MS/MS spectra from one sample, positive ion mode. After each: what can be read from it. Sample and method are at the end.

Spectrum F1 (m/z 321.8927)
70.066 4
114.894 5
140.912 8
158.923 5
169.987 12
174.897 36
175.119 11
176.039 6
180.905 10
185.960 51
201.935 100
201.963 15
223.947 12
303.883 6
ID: Reads as inorganic or metal-containing ion. Confidence 0.80. It comes off at 0.3 min.

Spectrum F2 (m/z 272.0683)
57.071 7
65.006 4
67.055 7
69.071 7
71.050 73
81.071 6
99.045 11
107.050 5 C7H7O+
114.056 6
121.007 4
121.029 100 C7H5O2+
138.011 18
138.055 22
156.067 5
192.847 5
193.012 5
198.076 5
226.063 8
238.915 5
272.069 14 C16H11NNaO2+ precursor
ID: Best ion formula, uncertain: C16H11NNaO2+. This ion alone may not settle the call. Confidence 0.72. It comes off at 2.5 min.

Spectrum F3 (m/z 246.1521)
55.019 2 C3H3O+
55.055 9 C4H7+
57.071 6 C4H9+
58.996 23 C2H3S+
67.055 14 C5H7+
69.071 18 C5H9+
70.066 2 C4H8N+
74.007 2 C2H4NS+
76.022 9 C2H6NS+
81.071 24 C6H9+
83.086 10 C6H11+
85.011 2 C4H5S+
86.991 11 C3H3OS+
87.027 18 C4H7S+
88.022 3 C3H6NS+
88.040 2 C3H6NO2+
97.102 2 C7H13+
101.043 8 C5H9S+
105.001 5 C3H5O2S+
109.102 6 C8H13+
116.053 5 C5H10NS+
123.117 4 C9H15+
127.112 2 C8H15O+
142.159 36 C9H20N+
157.105 3 C9H17S+
197.118 3
200.147 17 C11H22NS+
229.126 44 C12H21O2S+
246.153 100 C12H24NO2S+ precursor
ID: [M+H]+ of C12H23NO2S, probably 2-octyl-1,3-thiazolidine-4-carboxylic acid, CCCCCCCCC1NC(C(=O)O)CS1. Confidence 0.70. It comes off at 2.6 min.
Possible structures for C12H23NO2S [M+H]+ (probability): 2-octyl-1,3-thiazolidine-4-carboxylic acid, CCCCCCCCC1NC(C(=O)O)CS1: 70% | none of these: 30%

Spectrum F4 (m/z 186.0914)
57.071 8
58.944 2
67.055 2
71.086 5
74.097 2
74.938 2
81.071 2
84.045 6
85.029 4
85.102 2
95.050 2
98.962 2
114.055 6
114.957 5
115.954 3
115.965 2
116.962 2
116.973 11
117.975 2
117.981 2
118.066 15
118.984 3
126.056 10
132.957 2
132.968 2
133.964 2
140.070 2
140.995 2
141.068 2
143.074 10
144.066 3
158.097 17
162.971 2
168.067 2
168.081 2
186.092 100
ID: Likely formula C12H11NO ([M+H]+, ion C12H12NO+). It comes off at 2.7 min.

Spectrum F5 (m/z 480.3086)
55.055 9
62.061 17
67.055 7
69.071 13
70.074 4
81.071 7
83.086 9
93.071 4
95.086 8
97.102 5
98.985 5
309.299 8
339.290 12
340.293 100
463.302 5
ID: Composition C23H47NO7P+; not identified further. It comes off at 2.9 min.

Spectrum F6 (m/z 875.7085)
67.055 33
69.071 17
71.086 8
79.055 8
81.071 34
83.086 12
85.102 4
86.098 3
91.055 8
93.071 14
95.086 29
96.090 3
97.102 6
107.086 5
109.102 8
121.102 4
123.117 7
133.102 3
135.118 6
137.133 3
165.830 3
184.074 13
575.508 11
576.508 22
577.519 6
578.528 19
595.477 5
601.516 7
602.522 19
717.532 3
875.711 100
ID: Low-mass fragments fit 137.133 C10H17+, 135.118 C10H15+, 133.102 C10H13+, 123.117 C9H15+, 121.102 C9H13+, 109.102 C8H13+, 107.086 C8H11+, 97.102 C7H13+, 95.086 C7H11+, 93.071 C7H9+, 91.055 C7H7+, 86.098 C5H12N+, 85.102 C6H13+, 83.086 C6H11+, 81.071 C6H9+, 79.055 C6H7+, 71.086 C5H11+, 69.071 C5H9+, 67.055 C5H7+. Commonly read as 91.055 (benzyl or tropylium), though other structures fit. No formula scored well. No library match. It comes off at 4.8 min.

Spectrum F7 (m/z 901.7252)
67.055 29 C5H7+
69.071 8 C5H9+
71.086 2 C5H11+
79.055 11 C6H7+
81.071 27 C6H9+
83.086 7 C6H11+
91.055 8 C7H7+
93.071 9 C7H9+
95.086 16 C7H11+
96.090 3
97.066 2 C6H9O+
97.102 3 C7H13+
103.860 2
105.070 2 C8H9+
107.086 5 C8H11+
109.102 9 C8H13+
119.086 2 C9H11+
121.102 4 C9H13+
123.118 2 C9H15+
133.101 3 C10H13+
135.117 3 C10H15+
177.833 2
184.074 2
211.134 2 C12H19O3+
476.442 2
537.381 2
580.539 3
599.507 4
600.512 2
601.521 8
602.524 15
603.534 5 C37H72NaO4+
604.540 10
621.483 11
778.824 2
901.727 100 C57H98NaO6+ precursor
ID: Best ion formula, uncertain: C57H98NaO6+. It comes off at 5.1 min.

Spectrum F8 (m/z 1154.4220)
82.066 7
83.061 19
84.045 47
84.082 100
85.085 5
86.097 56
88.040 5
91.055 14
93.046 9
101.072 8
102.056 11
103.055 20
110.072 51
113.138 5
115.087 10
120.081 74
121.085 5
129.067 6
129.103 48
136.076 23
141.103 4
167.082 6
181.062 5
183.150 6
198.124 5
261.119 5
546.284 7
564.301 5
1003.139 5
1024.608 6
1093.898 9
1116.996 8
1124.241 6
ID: Low-mass fragments fit 136.076 C8H10NO+, 129.103 C6H13N2O+, 129.067 C5H9N2O2+, 120.081 C8H10N+, 115.087 C5H11N2O+, 110.072 C5H8N3+, 103.055 C8H7+, 102.056 C4H8NO2+, 101.072 C4H9N2O+, 93.046 C5H5N2+, 91.055 C7H7+, 88.040 C3H6NO2+, 86.097 C5H12N+, 84.082 C5H10N+, 84.045 C4H6NO+, 83.061 C4H7N2+, 82.066 C5H8N+. Commonly read as 136.076 (tyrosine immonium), 120.081 (phenylalanine immonium), 110.072 (histidine immonium), though other structures fit. No formula scored well. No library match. It comes off at 6.0 min.

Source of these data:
Source: Mus musculus
MS platform: Q Exactive Plus
Study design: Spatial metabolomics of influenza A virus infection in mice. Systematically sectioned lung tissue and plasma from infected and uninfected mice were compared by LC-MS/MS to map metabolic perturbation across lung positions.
This injection: treatment: uninfected control; latitude and longitude as deposited: 35.19 N, 97.44 W; method: C8 reverse phase, positive polarity, ddMS2, Q Exactive Plus; health: healthy; material: lung tissue; extract: methanol-water then dichloromethane-methanol
Title: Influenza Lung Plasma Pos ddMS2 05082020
